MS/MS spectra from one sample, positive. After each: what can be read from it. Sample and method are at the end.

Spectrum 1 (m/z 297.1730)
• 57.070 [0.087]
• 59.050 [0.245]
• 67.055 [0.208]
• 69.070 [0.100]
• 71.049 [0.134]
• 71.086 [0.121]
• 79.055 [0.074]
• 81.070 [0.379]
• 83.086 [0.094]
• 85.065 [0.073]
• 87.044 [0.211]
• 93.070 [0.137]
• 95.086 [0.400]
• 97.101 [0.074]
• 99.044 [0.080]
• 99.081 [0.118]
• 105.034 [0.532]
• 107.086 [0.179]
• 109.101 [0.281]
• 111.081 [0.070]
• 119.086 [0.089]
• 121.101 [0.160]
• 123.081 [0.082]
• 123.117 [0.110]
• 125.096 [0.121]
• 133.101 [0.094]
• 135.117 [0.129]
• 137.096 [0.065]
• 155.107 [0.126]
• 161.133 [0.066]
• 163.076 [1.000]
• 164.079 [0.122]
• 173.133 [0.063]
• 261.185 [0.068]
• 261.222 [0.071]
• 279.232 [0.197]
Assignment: Formula candidates: C16H26ClN2O+ (score 0.13, explains 83%); C13H29O5S+ (score 0.10, explains 92%). Fragments with one fitting formula: 173.133 C13H17+, 161.133 C12H17+, 137.096 C9H13O+, 135.117 C10H15+, 133.101 C10H13+, 125.096 C8H13O+, 123.117 C9H15+, 123.081 C8H11O+, 121.101 C9H13+, 119.086 C9H11+, 111.081 C7H11O+, 109.101 C8H13+, 107.086 C8H11+, 99.081 C6H11O+, 97.101 C7H13+, 95.086 C7H11+, 93.070 C7H9+, 87.044 C4H7O2+, 85.065 C5H9O+, 83.086 C6H11+, 81.070 C6H9+, 79.055 C6H7+, 71.086 C5H11+, 71.049 C4H7O+, 69.070 C5H9+, 67.055 C5H7+, 59.050 C3H7O+, 57.070 C4H9+. Elutes at 3.3 min.

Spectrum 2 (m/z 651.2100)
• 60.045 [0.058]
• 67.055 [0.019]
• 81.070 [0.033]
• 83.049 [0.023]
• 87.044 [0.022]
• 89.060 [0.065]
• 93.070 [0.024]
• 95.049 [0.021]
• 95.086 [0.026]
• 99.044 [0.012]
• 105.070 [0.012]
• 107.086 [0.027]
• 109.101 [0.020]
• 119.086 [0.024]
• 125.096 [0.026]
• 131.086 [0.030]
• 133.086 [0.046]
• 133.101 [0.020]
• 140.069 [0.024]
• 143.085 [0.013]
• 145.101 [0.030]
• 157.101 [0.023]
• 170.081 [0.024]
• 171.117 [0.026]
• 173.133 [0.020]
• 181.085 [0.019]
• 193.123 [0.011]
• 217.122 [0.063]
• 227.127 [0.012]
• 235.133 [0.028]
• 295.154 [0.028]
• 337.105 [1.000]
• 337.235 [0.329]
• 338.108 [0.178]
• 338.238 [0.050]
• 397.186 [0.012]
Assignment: Fragments with one fitting formula: 89.060 C4H9O2+, 60.045 C2H6NO+. Elutes at 4.0 min.

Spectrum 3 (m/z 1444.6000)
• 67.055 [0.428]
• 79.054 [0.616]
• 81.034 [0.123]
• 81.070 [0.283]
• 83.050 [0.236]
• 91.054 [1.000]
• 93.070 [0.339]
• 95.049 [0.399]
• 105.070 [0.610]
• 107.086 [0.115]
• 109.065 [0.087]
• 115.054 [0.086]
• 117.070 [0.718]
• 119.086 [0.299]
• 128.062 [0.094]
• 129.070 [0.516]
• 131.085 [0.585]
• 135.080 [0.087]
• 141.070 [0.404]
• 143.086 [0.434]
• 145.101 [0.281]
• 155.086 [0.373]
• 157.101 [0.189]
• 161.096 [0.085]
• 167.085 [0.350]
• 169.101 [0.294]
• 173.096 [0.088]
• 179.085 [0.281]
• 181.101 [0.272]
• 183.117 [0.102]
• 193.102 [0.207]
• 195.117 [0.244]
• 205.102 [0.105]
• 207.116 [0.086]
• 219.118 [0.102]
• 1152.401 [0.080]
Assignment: Fragments with one fitting formula: 169.101 C13H13+, 157.101 C12H13+, 155.086 C12H11+, 145.101 C11H13+, 143.086 C11H11+, 141.070 C11H9+, 135.080 C9H11O+, 131.085 C10H11+, 129.070 C10H9+, 119.086 C9H11+, 117.070 C9H9+, 115.054 C9H7+, 109.065 C7H9O+, 107.086 C8H11+, 105.070 C8H9+, 95.049 C6H7O+, 93.070 C7H9+, 91.054 C7H7+, 83.050 C5H7O+, 81.070 C6H9+, 81.034 C5H5O+, 79.054 C6H7+, 67.055 C5H7+. Elutes at 4.1 min.

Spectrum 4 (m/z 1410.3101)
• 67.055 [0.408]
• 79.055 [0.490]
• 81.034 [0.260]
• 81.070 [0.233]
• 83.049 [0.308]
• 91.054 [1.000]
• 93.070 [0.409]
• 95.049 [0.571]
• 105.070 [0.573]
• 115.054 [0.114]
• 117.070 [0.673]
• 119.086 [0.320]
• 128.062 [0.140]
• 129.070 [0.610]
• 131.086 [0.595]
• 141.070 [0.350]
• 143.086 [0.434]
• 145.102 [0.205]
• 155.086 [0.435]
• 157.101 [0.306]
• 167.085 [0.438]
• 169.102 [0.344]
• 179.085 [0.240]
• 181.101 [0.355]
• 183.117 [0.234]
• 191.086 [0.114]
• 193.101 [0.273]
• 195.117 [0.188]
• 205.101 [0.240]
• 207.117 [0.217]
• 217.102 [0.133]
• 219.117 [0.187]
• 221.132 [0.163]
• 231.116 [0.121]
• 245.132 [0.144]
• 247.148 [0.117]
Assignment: Fragments with one fitting formula: 169.102 C13H13+, 157.101 C12H13+, 155.086 C12H11+, 145.102 C11H13+, 143.086 C11H11+, 141.070 C11H9+, 131.086 C10H11+, 129.070 C10H9+, 119.086 C9H11+, 117.070 C9H9+, 115.054 C9H7+, 105.070 C8H9+, 95.049 C6H7O+, 93.070 C7H9+, 91.054 C7H7+, 83.049 C5H7O+, 81.070 C6H9+, 81.034 C5H5O+, 79.055 C6H7+, 67.055 C5H7+. Elutes at 4.9 min.

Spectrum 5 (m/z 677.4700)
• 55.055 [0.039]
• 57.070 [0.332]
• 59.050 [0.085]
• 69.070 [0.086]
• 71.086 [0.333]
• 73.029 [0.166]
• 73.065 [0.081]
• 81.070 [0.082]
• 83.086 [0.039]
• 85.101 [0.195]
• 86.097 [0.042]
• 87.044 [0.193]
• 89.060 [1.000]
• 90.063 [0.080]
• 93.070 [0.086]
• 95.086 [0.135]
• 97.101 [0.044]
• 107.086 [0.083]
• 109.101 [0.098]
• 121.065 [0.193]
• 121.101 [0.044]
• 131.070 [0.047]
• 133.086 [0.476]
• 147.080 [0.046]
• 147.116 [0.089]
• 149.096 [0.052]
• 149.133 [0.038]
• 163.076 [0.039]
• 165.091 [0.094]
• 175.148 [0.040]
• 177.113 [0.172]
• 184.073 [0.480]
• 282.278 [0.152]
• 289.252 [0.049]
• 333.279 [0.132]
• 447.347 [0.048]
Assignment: Fragments with one fitting formula: 149.096 C10H13O+, 147.116 C11H15+, 133.086 C6H13O3+, 109.101 C8H13+, 107.086 C8H11+, 95.086 C7H11+, 93.070 C7H9+, 89.060 C4H9O2+, 87.044 C4H7O2+, 85.101 C6H13+, 81.070 C6H9+, 73.065 C4H9O+, 73.029 C3H5O2+, 71.086 C5H11+, 69.070 C5H9+, 59.050 C3H7O+, 57.070 C4H9+. Elutes at 4.9 min.

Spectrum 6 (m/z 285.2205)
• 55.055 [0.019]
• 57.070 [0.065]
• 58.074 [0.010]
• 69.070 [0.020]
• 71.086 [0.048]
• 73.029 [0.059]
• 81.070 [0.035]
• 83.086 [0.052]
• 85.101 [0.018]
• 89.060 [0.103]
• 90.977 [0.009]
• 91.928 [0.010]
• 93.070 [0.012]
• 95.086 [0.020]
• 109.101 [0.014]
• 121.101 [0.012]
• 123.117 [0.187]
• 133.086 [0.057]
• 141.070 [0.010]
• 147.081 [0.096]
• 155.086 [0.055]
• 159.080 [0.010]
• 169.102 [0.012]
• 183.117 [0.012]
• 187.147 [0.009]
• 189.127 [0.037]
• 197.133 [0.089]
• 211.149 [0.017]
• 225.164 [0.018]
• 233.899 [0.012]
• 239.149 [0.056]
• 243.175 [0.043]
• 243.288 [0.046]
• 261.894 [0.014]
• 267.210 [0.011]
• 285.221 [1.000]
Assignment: Likely formula C20H28O ([M+H]+, ion C20H29O+). Class: Prenol lipids. Elutes at 5.1 min.
Structure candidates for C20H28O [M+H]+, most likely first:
7-Dehydroabietanone, CC(C)c1ccc2c(c1)C(=O)CC1C(C)(C)CCCC21C, p=49%
other, p=51%
Fragment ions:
m/z 285.221 precursor
m/z 267.210 C20H27+ (H2O lost)
m/z 243.175 C17H23O+ (C3H6 lost)
m/z 225.164 C17H21+ (C3H8O lost)
m/z 211.149 C16H19+ (C4H10O lost)
m/z 197.133 C15H17+ (C5H12O lost)
m/z 189.127 C13H17O+ (C7H12 lost)
m/z 187.147 C14H19+ (C6H10O lost)
m/z 183.117 C14H15+
m/z 169.102 C13H13+
m/z 159.080 C11H11O+
m/z 155.086 C12H11+
m/z 147.081 C10H11O+
m/z 141.070 C11H9+
m/z 123.117 C9H15+
m/z 121.101 C9H13+
m/z 109.101 C8H13+
m/z 95.086 C7H11+
m/z 93.070 C7H9+
m/z 85.101 C6H13+
m/z 83.086 C6H11+
m/z 81.070 C6H9+
m/z 71.086 C5H11+
m/z 69.070 C5H9+
m/z 57.070 C4H9+
m/z 55.055 C4H7+

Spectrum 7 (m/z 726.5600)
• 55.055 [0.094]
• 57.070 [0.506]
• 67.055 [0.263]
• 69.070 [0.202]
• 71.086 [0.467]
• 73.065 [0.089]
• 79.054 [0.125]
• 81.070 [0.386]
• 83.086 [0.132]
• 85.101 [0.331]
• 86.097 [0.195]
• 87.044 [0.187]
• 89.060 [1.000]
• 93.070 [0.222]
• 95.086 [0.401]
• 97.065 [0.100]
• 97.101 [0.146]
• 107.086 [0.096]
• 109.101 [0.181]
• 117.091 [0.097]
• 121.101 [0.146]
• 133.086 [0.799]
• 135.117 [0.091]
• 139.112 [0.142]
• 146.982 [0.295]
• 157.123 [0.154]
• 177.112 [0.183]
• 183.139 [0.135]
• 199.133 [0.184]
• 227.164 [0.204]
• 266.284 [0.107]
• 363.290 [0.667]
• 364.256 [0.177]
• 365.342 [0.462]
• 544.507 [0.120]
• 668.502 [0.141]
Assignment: Fragments with one fitting formula: 157.123 C9H17O2+, 139.112 C9H15O+, 135.117 C10H15+, 133.086 C6H13O3+, 121.101 C9H13+, 109.101 C8H13+, 107.086 C8H11+, 97.101 C7H13+, 97.065 C6H9O+, 95.086 C7H11+, 93.070 C7H9+, 89.060 C4H9O2+, 87.044 C4H7O2+, 86.097 C5H12N+, 85.101 C6H13+, 83.086 C6H11+, 81.070 C6H9+, 79.054 C6H7+, 73.065 C4H9O+, 71.086 C5H11+, 69.070 C5H9+, 67.055 C5H7+, 57.070 C4H9+, 55.055 C4H7+. Elutes at 5.3 min.

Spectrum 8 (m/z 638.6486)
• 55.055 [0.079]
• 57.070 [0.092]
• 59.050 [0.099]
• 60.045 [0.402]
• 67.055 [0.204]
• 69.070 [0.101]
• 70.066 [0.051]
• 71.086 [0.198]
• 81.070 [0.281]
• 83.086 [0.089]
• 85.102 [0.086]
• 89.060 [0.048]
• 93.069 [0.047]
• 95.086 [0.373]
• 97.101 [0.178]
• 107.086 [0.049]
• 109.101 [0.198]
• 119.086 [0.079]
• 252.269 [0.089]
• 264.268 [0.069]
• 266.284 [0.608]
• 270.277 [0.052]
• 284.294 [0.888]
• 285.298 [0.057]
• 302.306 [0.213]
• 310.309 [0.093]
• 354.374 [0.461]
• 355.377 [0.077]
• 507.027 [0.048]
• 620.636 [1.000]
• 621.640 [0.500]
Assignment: Tentatively the lipid Cer 41:0;O2 (C41H83NO3, [M+H]+). Elutes at 6.0 min.
Fragment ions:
m/z 620.636 C41H82NO2+ (H2O lost)
m/z 354.374 C23H48NO+
m/z 302.306 C18H40NO2+
m/z 284.294 C18H38NO+
m/z 266.284 C18H36N+
m/z 264.268 C18H34N+
m/z 252.269 C17H34N+
m/z 119.086 C9H11+
m/z 109.101 C8H13+
m/z 107.086 C8H11+
m/z 97.101 C7H13+
m/z 95.086 C7H11+
m/z 93.069 C7H9+
m/z 85.102 C6H13+
m/z 83.086 C6H11+
m/z 81.070 C6H9+
m/z 71.086 C5H11+
m/z 70.066 C4H8N+
m/z 69.070 C5H9+
m/z 67.055 C5H7+
m/z 60.045 C2H6NO+
m/z 59.050 C3H7O+
m/z 57.070 C4H9+
m/z 55.055 C4H7+

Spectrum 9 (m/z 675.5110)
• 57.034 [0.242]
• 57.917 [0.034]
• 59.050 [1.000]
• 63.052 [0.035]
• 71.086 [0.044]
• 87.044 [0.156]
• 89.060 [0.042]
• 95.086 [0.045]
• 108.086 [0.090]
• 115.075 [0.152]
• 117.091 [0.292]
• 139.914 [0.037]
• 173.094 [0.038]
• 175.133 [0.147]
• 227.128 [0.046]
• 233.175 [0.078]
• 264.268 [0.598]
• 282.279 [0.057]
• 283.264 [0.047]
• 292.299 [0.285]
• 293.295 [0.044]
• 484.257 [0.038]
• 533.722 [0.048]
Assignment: Fragments with one fitting formula: 117.091 C6H13O2+, 115.075 C6H11O2+, 87.044 C4H7O2+, 59.050 C3H7O+, 57.034 C3H5O+. Elutes at 6.1 min.

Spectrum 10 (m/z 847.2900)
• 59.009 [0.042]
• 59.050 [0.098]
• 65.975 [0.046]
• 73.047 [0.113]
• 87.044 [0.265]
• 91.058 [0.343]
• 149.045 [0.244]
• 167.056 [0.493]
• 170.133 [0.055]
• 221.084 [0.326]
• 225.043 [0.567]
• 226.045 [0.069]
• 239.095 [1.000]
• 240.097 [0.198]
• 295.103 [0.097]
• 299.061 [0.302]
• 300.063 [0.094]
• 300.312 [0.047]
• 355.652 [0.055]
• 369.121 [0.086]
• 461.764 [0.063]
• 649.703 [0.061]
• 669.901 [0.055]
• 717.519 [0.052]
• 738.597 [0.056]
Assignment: Likely siloxane background ion. Elutes at 6.7 min.

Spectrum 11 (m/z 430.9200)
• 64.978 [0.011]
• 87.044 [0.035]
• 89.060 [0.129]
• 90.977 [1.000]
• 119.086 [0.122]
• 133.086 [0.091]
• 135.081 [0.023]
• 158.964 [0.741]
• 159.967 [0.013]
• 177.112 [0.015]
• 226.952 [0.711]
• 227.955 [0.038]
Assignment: Fragments with one fitting formula: 133.086 C6H13O3+, 119.086 C9H11+, 89.060 C4H9O2+. Elutes at 6.9 min.

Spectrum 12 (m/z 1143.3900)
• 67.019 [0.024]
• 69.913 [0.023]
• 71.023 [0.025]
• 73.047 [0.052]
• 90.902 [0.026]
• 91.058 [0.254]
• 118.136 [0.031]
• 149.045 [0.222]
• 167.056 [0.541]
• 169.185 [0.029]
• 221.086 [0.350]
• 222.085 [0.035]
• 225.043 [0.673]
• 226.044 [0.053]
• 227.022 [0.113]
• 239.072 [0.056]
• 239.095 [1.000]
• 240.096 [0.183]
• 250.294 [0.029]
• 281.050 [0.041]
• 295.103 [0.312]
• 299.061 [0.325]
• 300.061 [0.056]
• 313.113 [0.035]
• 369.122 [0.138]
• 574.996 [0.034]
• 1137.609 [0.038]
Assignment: Likely siloxane background ion. Elutes at 7.4 min.

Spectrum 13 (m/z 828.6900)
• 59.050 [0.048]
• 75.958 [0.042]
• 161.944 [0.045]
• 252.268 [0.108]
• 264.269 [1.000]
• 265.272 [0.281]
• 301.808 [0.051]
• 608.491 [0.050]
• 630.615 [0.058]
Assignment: Tentatively the lipid HexCer 42:1;O3 (C48H93NO9, [M+H]+). This scan alone may not settle the call. Elutes at 7.6 min.
Fragment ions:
m/z 264.269 C18H34N+
m/z 252.268 C17H34N+
m/z 59.050 C3H7O+

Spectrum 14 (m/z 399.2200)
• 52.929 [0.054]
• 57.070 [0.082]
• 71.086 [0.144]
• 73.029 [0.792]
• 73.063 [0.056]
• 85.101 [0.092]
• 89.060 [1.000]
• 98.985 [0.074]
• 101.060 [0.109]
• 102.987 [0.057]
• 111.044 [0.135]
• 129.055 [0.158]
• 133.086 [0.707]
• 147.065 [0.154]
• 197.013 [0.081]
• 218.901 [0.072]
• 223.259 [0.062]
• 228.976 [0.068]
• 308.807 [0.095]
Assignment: Likely formula C17H34O10 ([M+H]+, ion C17H35O10+). Elutes at 7.9 min.
Structure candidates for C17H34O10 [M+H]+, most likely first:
O=COCCOCCOCCOCCOCCOCCOCCOCCO (in silico), p=17%
O=C(O)CCOCCOCCOCCOCCOCCOCCOCCO, p=15%
other, p=68%
Fragment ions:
m/z 147.065 C6H11O4+
m/z 133.086 C6H13O3+
m/z 129.055 C6H9O3+
m/z 111.044 C6H7O2+
m/z 101.060 C5H9O2+
m/z 89.060 C4H9O2+
m/z 85.101 C6H13+
m/z 73.029 C3H5O2+
m/z 71.086 C5H11+
m/z 57.070 C4H9+

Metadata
Organism: Homo sapiens
Mass spectrometer: Q Exactive
Time: day 1
Material: feces
Extract: ethanol-water (9:1)
Method: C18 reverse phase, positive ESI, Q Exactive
